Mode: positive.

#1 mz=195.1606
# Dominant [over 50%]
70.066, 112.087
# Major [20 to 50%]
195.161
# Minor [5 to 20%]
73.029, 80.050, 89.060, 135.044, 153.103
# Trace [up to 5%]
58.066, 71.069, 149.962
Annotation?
Tentative composition C10H19N4+. (p = 0.53). RT 0.8 min.
Annotated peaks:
  195.161: precursor
  112.087: C5H10N3+ (loss of C5H9N)
  80.050: C5H6N+
  70.066: C4H8N+
  58.066: C3H8N+

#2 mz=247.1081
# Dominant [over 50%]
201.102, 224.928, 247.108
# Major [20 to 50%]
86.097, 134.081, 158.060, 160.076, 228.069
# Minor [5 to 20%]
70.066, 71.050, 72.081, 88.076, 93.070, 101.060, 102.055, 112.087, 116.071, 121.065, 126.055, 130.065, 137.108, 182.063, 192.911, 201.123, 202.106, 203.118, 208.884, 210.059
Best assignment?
Ion C13H15N2O3+, likely [M+H]+ of C13H14N2O3; structure open. (p = 0.76). RT 0.9 min.
Annotated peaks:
  247.108: precursor
  203.118: C12H15N2O+ (loss of CO2)
  201.102: C12H13N2O+ (loss of CH2O2)
  160.076: C10H10NO+ (loss of C3H5NO2)
  158.060: C10H8NO+ (loss of C3H7NO2)
  130.065: C9H8N+
  126.055: C6H8NO2+
  121.065: C8H9O+
  116.071: C5H10NO2+
  102.055: C4H8NO2+
  101.060: C5H9O2+
  93.070: C7H9+
  88.076: C4H10NO+
  72.081: C4H10N+
  71.050: C4H7O+
  70.066: C4H8N+

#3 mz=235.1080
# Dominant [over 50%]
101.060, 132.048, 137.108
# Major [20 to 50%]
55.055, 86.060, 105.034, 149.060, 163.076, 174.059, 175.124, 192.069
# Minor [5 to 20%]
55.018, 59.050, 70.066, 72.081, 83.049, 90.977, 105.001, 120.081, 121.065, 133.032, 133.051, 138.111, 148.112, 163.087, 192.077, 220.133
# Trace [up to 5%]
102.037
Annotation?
Ion C12H15N2O3+, likely [M+H]+ of C12H14N2O3; structure open. A better scan would help confirm this. (p = 0.75). RT 0.8 min.
Annotated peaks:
  163.087: C9H11N2O+ (loss of C3H4O2)
  163.076: C10H11O2+ (loss of C2H4N2O)
  149.060: C9H9O2+ (loss of C3H6N2O)
  148.112: C10H14N+ (loss of C2HNO3)
  137.108: C8H13N2+ (loss of C4H2O3)
  121.065: C8H9O+
  120.081: C8H10N+
  105.034: C7H5O+
  101.060: C5H9O2+
  86.060: C4H8NO+
  83.049: C5H7O+
  72.081: C4H10N+
  70.066: C4H8N+
  59.050: C3H7O+
  55.055: C4H7+
  55.018: C3H3O+

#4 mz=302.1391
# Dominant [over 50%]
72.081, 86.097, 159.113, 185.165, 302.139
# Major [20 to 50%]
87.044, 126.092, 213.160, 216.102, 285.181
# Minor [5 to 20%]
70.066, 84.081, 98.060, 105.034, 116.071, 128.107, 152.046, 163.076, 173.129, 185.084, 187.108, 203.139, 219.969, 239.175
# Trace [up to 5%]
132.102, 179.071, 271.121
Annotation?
Tentative composition C17H20NO4+. (p = 0.53). RT 0.8 min.
Annotated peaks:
  302.139: precursor
  216.102: C13H14NO2+ (loss of C4H6O2)
  179.071: C10H11O3+
  163.076: C10H11O2+
  132.102: C6H14NO2+
  128.107: C7H14NO+
  126.092: C7H12NO+
  116.071: C5H10NO2+
  105.034: C7H5O+
  98.060: C5H8NO+
  87.044: C4H7O2+
  86.097: C5H12N+
  84.081: C5H10N+
  72.081: C4H10N+
  70.066: C4H8N+

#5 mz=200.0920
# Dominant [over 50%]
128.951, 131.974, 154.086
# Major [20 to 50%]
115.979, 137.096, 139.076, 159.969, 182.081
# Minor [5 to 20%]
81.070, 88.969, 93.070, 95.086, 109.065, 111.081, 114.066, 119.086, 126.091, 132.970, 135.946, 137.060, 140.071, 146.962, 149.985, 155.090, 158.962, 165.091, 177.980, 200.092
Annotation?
Composition C9H14NO4+; not identified further. RT 1.0 min.

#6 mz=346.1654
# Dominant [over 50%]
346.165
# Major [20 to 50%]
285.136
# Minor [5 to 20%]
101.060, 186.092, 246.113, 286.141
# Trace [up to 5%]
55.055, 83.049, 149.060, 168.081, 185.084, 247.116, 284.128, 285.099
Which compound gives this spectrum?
Tentative composition C19H24NO5+. A better scan would help confirm this. (p = 0.73). RT 0.9 min.
Annotated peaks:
  346.165: precursor
  285.136: C17H19NO3+•
  284.128: C17H18NO3+ (loss of C2H6O2)
  246.113: C14H16NO3+
  186.092: C12H12NO+
  185.084: C12H11NO+•
  168.081: C12H10N+
  149.060: C9H9O2+
  101.060: C5H9O2+
  83.049: C5H7O+
  55.055: C4H7+

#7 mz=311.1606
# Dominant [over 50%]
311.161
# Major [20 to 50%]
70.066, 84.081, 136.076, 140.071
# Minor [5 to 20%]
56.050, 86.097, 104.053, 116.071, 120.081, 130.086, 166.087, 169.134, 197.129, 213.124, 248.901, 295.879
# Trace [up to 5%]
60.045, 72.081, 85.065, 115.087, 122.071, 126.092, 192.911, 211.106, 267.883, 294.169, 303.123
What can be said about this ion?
Tentative composition C15H23N2O5+. (p = 0.76). RT 0.9 min.
Annotated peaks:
  311.161: precursor
  213.124: C10H17N2O3+ (loss of C5H6O2)
  197.129: C10H17N2O2+
  169.134: C9H17N2O+
  166.087: C9H12NO2+
  140.071: C7H10NO2+
  136.076: C8H10NO+
  130.086: C6H12NO2+
  126.092: C7H12NO+
  120.081: C8H10N+
  116.071: C5H10NO2+
  115.087: C5H11N2O+
  86.097: C5H12N+
  85.065: C5H9O+
  84.081: C5H10N+
  72.081: C4H10N+
  70.066: C4H8N+
  60.045: C2H6NO+
  56.050: C3H6N+

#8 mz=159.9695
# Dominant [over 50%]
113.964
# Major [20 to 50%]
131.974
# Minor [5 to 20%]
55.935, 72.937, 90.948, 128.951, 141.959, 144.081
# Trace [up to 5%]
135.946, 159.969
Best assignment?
Likely inorganic or metal-containing ion. (p = 0.80). RT 1.0 min.

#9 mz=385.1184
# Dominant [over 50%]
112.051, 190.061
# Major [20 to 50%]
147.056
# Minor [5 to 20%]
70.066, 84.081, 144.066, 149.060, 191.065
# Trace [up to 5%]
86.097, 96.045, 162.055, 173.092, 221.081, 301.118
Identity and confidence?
Small ions: 144.066 C6H10NO3+, 112.051 C4H6N3O+, 84.081 C5H10N+, 70.066 C4H8N+. Possible markers: 70.066 (proline immonium). Tentative formulas, best first: C15H21N4O6S+, score 0.23. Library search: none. RT 0.9 min.

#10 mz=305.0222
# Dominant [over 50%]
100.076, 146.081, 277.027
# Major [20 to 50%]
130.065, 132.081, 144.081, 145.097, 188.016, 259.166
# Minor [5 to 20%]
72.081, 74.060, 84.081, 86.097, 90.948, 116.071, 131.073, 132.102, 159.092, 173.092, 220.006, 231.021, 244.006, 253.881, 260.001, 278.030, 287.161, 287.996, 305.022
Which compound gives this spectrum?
Likely iron adduct ion: FeC12H13N2O4+. A better scan would help confirm this. (p = 0.69). RT 1.0 min.

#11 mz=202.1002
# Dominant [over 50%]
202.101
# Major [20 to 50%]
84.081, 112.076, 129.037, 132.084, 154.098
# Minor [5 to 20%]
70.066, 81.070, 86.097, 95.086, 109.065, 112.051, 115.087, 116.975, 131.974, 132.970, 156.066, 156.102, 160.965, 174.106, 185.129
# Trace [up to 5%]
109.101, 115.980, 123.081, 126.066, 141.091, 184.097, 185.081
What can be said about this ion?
Tentative composition C8H16N3OS+. (p = 0.54). RT 0.9 min.
Annotated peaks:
  202.101: precursor
  174.106: C7H16N3S+ (loss of CO)
  154.098: C7H12N3O+ (loss of CH4S)
  132.084: C6H14NS+ (loss of C2H2N2O)
  129.037: C6H9OS+ (loss of C2H7N3)
  126.066: C5H8N3O+ (loss of C3H8S)
  115.087: C5H11N2O+ (loss of C3H5NS)
  112.076: C6H10NO+ (loss of C2H6N2S)
  112.051: C4H6N3O+ (loss of C4H10S)
  109.065: C7H9O+ (loss of CH7N3S)
  95.086: C7H11+
  86.097: C5H12N+
  84.081: C5H10N+
  81.070: C6H9+
  70.066: C4H8N+

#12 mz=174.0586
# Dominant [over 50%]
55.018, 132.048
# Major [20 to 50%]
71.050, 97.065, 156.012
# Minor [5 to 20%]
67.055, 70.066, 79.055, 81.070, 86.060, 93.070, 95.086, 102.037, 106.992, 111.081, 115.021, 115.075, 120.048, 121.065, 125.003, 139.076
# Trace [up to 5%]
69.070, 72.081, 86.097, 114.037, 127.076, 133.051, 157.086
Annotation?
Tentative composition C7H12NO2S+. (p = 0.54). RT 0.8 min.
Chance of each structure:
  28% 3-(2-acetamidoethylsulfanyl)propanoic acid, CC(=O)NCCSCCC(=O)O as [M+H-H2O]+
  10% S-(2-acetamidoethyl) prop-2-enethioate, C=CC(=O)SCCNC(C)=O as [M+H]+
  3% CC(=O)NCCSC(=O)C(C)O as [M+H-H2O]+ (in silico)
  59% something else
Annotated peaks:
  132.048: C5H10NOS+ (loss of C2H2O)
  127.076: C7H11O2+ (loss of HNS)
  120.048: C4H10NOS+ (loss of C3H2O)
  115.075: C6H11O2+ (loss of CHNS)
  115.021: C5H7OS+ (loss of C2H5NO)
  114.037: C5H8NS+ (loss of C2H4O2)
  111.081: C7H11O+ (loss of HNOS)
  102.037: C4H8NS+ (loss of C3H4O2)
  97.065: C6H9O+ (loss of CH3NOS)
  95.086: C7H11+ (loss of HNO2S)
  93.070: C7H9+ (loss of H3NO2S)
  86.097: C5H12N+ (loss of C2O2S)
  86.060: C4H8NO+ (loss of C3H4OS)
  81.070: C6H9+ (loss of CH3NO2S)
  79.055: C6H7+ (loss of CH5NO2S)
  72.081: C4H10N+
  71.050: C4H7O+
  70.066: C4H8N+
  69.070: C5H9+
  67.055: C5H7+
  55.018: C3H3O+

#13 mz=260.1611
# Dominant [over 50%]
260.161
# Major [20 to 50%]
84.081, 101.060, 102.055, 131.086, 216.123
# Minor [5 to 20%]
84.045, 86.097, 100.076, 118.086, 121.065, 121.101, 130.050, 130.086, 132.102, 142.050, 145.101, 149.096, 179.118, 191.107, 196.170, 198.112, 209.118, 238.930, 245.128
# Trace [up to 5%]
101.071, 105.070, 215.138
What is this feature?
Ion C11H22N3O4+, likely [M+H]+ of C11H21N3O4; structure open. A better scan would help confirm this. (p = 0.82). RT 0.9 min.
Chance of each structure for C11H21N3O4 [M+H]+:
  9% Ala-Gly-Ile, CCC(C)C(NC(=O)CNC(=O)C(C)N)C(=O)O
  3% Ala-Gly-Leu, CC(C)CC(NC(=O)CNC(=O)C(C)N)C(=O)O
  88% something else
Annotated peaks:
  260.161: precursor
  216.123: C10H18NO4+ (loss of CH4N2)
  198.112: C10H16NO3+ (loss of CH6N2O)
  179.118: C10H15N2O+ (loss of CH7NO3)
  149.096: C10H13O+
  142.050: C6H8NO3+
  132.102: C6H14NO2+
  131.086: C10H11+
  130.086: C6H12NO2+
  130.050: C5H8NO3+
  121.065: C8H9O+
  118.086: C5H12NO2+
  105.070: C8H9+
  102.055: C4H8NO2+
  101.071: C4H9N2O+
  101.060: C5H9O2+
  100.076: C5H10NO+
  86.097: C5H12N+
  84.081: C5H10N+
  84.045: C4H6NO+

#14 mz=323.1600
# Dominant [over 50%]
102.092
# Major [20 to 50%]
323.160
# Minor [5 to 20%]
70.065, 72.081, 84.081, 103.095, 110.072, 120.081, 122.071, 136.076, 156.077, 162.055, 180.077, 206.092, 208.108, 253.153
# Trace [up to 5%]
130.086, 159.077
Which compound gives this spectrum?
Composition C16H23N2O5+; not identified further. A better scan would help confirm this. (p = 0.95). RT 0.8 min.
Annotated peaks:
  323.160: precursor
  162.055: C9H8NO2+
  159.077: C6H11N2O3+
  136.076: C8H10NO+
  130.086: C6H12NO2+
  120.081: C8H10N+
  102.092: C5H12NO+
  84.081: C5H10N+
  72.081: C4H10N+
  70.065: C4H8N+

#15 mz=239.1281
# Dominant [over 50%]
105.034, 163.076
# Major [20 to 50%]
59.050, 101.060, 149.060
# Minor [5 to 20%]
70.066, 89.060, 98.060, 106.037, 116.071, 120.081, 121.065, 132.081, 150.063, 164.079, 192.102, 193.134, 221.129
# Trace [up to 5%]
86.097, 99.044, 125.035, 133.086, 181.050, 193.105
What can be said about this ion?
Tentative composition C13H19O4+. (p = 0.71). RT 0.9 min.
Annotated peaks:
  181.050: C9H9O4+ (loss of C4H10)
  163.076: C10H11O2+ (loss of C3H8O2)
  149.060: C9H9O2+ (loss of C4H10O2)
  133.086: C6H13O3+
  121.065: C8H9O+
  105.034: C7H5O+
  101.060: C5H9O2+
  99.044: C5H7O2+
  89.060: C4H9O2+
  59.050: C3H7O+

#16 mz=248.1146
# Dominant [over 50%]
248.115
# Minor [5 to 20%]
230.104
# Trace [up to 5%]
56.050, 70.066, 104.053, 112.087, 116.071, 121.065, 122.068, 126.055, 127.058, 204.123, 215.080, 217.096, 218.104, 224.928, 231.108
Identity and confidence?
Tentative composition C10H19N2O3S+. The selected precursor is its M+1 isotope peak. RT 0.8 min.

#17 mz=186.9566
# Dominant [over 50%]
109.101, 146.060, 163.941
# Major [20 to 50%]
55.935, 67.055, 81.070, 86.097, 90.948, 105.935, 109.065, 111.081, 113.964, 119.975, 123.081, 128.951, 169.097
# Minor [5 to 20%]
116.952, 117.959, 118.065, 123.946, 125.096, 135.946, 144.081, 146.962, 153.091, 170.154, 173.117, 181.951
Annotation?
Likely inorganic or metal-containing ion. (p = 0.80). RT 0.9 min.

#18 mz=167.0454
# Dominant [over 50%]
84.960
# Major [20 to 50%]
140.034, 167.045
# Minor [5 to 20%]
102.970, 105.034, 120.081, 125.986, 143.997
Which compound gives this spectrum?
Ion C7H7N2O3+, likely [M+H]+ of C7H6N2O3; structure open. Much of the strong signal is not assigned to this ion. RT 0.8 min.

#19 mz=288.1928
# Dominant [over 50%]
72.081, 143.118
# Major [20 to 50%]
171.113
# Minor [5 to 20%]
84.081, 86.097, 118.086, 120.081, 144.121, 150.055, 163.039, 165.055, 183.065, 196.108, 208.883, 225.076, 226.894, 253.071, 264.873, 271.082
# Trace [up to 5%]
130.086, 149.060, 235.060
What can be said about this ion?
Ion C13H26N3O4+, likely [M+H]+ of C13H25N3O4; structure open. A better scan would help confirm this. (p = 0.80). RT 0.9 min.
Chance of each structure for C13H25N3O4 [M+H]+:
  37% Ala-Val-Val, CC(N)C(=O)NC(C(=O)NC(C(=O)O)C(C)C)C(C)C
  63% something else
Annotated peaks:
  171.113: C8H15N2O2+
  150.055: C8H8NO2+
  149.060: C9H9O2+
  143.118: C7H15N2O+
  130.086: C6H12NO2+
  120.081: C8H10N+
  118.086: C5H12NO2+
  86.097: C5H12N+
  84.081: C5H10N+
  72.081: C4H10N+

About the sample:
Sample origin: Mus musculus
MS platform: Q Exactive
Study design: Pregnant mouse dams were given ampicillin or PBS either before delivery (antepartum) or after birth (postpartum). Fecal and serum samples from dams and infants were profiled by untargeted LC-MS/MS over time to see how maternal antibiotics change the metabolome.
Method: C18 positive mode DDA Q Exactive
Material: feces
Study: Maternal Infant Mouse Antibiotics
